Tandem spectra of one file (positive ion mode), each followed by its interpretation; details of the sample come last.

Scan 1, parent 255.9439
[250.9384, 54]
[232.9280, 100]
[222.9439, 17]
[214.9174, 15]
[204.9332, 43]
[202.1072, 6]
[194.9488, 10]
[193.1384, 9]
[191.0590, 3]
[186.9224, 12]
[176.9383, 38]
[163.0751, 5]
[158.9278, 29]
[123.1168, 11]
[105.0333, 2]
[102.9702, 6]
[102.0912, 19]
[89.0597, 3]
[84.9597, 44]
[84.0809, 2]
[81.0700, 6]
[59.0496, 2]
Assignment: Likely inorganic or metal-containing ion. Estimated probability 0.80. It comes off at 4.3 min.

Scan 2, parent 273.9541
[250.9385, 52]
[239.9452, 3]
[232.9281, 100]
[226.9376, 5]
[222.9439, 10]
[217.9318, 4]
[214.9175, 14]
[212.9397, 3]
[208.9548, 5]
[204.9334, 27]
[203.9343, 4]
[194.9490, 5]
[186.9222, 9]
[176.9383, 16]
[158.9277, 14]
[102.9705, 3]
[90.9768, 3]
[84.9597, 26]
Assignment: Likely inorganic or metal-containing ion. Estimated probability 0.80. It comes off at 4.3 min.

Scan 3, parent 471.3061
[471.3063, 100] <C24H43N2O7+ precursor>
[424.3059, 5]
[372.2212, 5]
[371.2176, 56] <C18H31N2O6+>
[331.1859, 15] <C15H27N2O6+>
[324.2165, 27] <C18H30NO4+>
[302.1951, 7] <C15H28NO5+>
[284.1850, 5] <C15H26NO4+>
[202.1072, 51] <C9H16NO4+>
[184.1695, 8] <C11H22NO+>
[162.0760, 19] <C6H12NO4+>
[145.0494, 12] <C6H9O4+>
[125.0960, 5] <C8H13O+>
[123.1167, 36] <C9H15+>
[86.0600, 4] <C4H8NO+>
[85.0648, 11] <C5H9O+>
[84.0808, 5] <C5H10N+>
[84.0444, 14] <C4H6NO+>
[81.0700, 14] <C6H9+>
[57.0703, 6] <C4H9+>
[56.0499, 8] <C3H6N+>
[55.0547, 4] <C4H7+>
Assignment: Best ion formula, uncertain: C24H43N2O7+. Estimated probability 0.78. It comes off at 4.4 min.

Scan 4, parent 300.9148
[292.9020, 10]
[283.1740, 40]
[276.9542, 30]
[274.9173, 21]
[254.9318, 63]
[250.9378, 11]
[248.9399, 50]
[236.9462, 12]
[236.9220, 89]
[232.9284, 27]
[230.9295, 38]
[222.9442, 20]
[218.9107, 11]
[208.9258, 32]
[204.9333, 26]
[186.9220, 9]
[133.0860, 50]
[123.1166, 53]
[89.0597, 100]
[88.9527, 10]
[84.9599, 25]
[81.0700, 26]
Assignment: Likely inorganic or metal-containing ion. Estimated probability 0.80. It comes off at 4.4 min.

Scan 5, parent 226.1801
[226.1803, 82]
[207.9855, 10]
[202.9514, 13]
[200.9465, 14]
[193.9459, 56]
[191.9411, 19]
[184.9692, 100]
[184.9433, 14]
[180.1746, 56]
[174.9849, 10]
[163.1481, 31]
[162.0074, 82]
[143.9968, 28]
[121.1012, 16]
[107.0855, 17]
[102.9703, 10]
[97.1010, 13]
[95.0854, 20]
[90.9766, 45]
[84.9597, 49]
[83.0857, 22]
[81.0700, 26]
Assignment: Ion formula C13H24NO2+; adduct and structure open. A better scan would help confirm this. Much of the strong signal is not assigned to this ion. It comes off at 4.4 min.

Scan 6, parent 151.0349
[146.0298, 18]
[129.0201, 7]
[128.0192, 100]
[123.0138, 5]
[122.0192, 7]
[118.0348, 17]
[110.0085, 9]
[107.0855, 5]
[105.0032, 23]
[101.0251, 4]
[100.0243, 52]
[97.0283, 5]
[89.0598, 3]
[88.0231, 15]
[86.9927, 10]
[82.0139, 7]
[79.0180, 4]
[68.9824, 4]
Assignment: Probably not a sample metabolite as such: magnesium adduct ion, MgC5H7N2O2+. A better scan would help confirm this. Estimated probability 0.75. It comes off at 4.4 min.

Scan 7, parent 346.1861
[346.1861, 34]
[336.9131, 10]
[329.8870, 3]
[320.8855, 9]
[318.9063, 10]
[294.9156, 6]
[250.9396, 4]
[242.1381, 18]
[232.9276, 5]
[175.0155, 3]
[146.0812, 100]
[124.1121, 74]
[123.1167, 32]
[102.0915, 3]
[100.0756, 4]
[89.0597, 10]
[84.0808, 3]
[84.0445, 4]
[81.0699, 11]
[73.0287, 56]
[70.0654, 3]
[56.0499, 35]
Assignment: Candidate ion formulas, none certain: C16H28NO7+, score 0.63. If C16H28NO7+: fragment formulas: 242.1381 C12H20NO4+, 123.1167 C9H15+, 89.0597 C4H9O2+, 81.0699 C6H9+, 73.0287 C3H5O2+. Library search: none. It comes off at 4.4 min.

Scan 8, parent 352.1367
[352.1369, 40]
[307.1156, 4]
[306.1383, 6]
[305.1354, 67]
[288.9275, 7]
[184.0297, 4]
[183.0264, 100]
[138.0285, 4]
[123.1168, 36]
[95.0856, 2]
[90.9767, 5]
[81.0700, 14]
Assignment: Small ions: 123.1168 C9H15+, 81.0700 C6H9+. Candidate ion formulas, none certain: C21H22NO2S+, score 0.40; C15H23NNaO7+, score 0.18. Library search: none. It comes off at 4.4 min.

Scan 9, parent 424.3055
[424.3056, 91] <C24H42NO5+ precursor>
[402.1371, 4]
[379.1199, 24]
[361.1084, 23]
[360.8517, 4]
[332.8931, 9]
[325.2215, 12]
[324.2542, 5] <C19H34NO3+>
[324.2168, 100] <C18H30NO4+>
[314.8828, 16]
[288.9212, 9]
[284.1849, 17] <C15H26NO4+>
[220.9344, 11]
[211.0969, 12] <C11H15O4+>
[123.1170, 6] <C9H15+>
[109.1018, 3]
[90.9766, 22]
[89.0600, 4]
[85.0650, 4]
[84.0810, 3]
[81.0703, 3]
[57.0704, 4]
Assignment: Ion formula C24H42NO5+; adduct and structure open. A better scan would help confirm this. Estimated probability 0.98. It comes off at 4.4 min.

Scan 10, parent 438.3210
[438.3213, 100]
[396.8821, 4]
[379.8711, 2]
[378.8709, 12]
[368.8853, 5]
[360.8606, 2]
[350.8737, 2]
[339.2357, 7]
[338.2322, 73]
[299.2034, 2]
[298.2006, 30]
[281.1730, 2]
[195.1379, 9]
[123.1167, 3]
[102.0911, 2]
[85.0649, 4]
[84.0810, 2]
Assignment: Small ions: 85.0649 C5H9O+. Candidate ion formulas, none certain: C25H44NO5+, score 0.45. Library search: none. It comes off at 4.4 min.

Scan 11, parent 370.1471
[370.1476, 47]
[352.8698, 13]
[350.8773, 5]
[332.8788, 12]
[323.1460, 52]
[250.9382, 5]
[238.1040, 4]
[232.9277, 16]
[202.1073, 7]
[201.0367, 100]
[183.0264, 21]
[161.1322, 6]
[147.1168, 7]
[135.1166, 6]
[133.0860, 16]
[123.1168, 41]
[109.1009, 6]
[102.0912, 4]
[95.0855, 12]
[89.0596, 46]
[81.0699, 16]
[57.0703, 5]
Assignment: Small ions: 161.1322 C12H17+, 147.1168 C11H15+, 135.1166 C10H15+, 133.0860 C6H13O3+, 123.1168 C9H15+, 109.1009 C8H13+, 95.0855 C7H11+, 89.0596 C4H9O2+, 81.0699 C6H9+, 57.0703 C4H9+. Commonly read as 133.0860 (polyethylene glycol unit), 89.0596 (polyethylene glycol unit), though other structures fit. Candidate ion formulas, none certain: C15H25NNaO8+, score 0.09. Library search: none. It comes off at 4.4 min.

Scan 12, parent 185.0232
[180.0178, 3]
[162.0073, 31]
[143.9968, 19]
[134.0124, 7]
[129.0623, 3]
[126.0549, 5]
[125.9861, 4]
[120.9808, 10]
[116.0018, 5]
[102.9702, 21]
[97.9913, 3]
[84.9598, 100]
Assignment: Probably not a sample metabolite as such: calcium adduct ion, CaC5H9N2O3+. Estimated probability 0.93. It comes off at 4.5 min.

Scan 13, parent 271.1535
[266.9108, 14]
[262.9181, 11]
[253.9125, 6]
[248.9392, 7]
[248.9002, 19]
[242.9228, 11]
[238.9154, 7]
[233.9174, 11]
[220.9065, 11]
[210.9211, 10]
[192.9106, 23]
[174.9004, 6]
[141.0909, 100] <C8H13O2+>
[133.0648, 18] <C9H9O+>
[123.1165, 9] <C9H15+>
[123.0805, 12] <C8H11O+>
[113.0597, 9] <C6H9O2+>
[102.0912, 7]
[95.0855, 12] <C7H11+>
[85.0649, 8] <C5H9O+>
[84.9597, 28]
[57.0703, 18] <C4H9+>
Assignment: Ion C14H23O5+, likely [M+H]+ of C14H22O5; structure open. Estimated probability 0.70. It comes off at 4.5 min.
Chance of each structure: 0.09 CC1CCCC=CC(=O)OC(C)C(O)CCC(=O)O1 as [M+H]+ (in silico) | 0.06 ascr#13, CC(CCCC=CC(=O)O)OC1OC(C)C(O)CC1O as [M+H-H2O]+ | 0.85 something else

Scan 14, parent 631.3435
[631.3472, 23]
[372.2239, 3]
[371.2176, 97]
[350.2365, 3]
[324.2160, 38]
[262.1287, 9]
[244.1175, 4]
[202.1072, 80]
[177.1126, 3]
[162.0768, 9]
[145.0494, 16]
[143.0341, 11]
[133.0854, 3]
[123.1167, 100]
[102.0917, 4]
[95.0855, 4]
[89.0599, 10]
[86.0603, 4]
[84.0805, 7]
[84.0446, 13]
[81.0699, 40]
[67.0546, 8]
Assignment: Small ions: 123.1167 C9H15+, 89.0599 C4H9O2+, 84.0805 C5H10N+, 84.0446 C4H6NO+, 81.0699 C6H9+, 67.0546 C5H7+. Candidate ion formulas, none certain: C30H51N2O12+, score 0.15. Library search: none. It comes off at 4.5 min.

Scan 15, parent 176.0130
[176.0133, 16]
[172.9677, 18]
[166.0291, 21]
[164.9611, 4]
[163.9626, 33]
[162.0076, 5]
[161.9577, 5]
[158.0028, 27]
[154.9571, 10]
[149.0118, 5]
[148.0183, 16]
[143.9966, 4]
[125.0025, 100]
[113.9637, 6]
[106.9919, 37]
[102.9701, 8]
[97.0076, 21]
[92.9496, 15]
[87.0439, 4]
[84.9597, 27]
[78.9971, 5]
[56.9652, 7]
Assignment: Probably not a sample metabolite as such: calcium adduct ion, CaC6H6N3O+. Estimated probability 0.83. It comes off at 4.5 min.

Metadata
Mass spectrometer: Q Exactive
Study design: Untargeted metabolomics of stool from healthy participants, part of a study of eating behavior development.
Run type: blank
Method: C18 RP-UHPLC, Q Exactive, positive mode
Study: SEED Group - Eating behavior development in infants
